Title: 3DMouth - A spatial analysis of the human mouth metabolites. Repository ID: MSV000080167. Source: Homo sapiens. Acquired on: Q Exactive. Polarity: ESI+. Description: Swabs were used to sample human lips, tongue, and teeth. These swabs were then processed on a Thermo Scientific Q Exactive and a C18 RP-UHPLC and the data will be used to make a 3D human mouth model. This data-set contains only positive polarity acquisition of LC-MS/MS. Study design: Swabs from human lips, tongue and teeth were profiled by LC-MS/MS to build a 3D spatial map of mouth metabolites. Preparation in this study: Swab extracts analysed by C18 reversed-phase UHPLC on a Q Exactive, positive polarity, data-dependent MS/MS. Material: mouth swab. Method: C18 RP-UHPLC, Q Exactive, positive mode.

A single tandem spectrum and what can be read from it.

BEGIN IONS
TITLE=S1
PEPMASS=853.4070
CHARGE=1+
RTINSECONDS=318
155.070 100
173.081 39 C8H13O4+
187.096 30 C9H15O4+
217.110 27
111.044 25 C6H7O2+
433.206 10
261.133 10 C12H21O6+
156.074 9
129.055 9 C6H9O3+
389.179 8
83.050 7 C5H7O+
89.060 7 C4H9O2+
127.075 5 C7H11O2+
403.196 4
101.061 4 C5H9O2+
161.083 4
199.099 4
655.305 4
END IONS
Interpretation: Ion formula probably C39H65O20+. This ion alone may not settle the call.
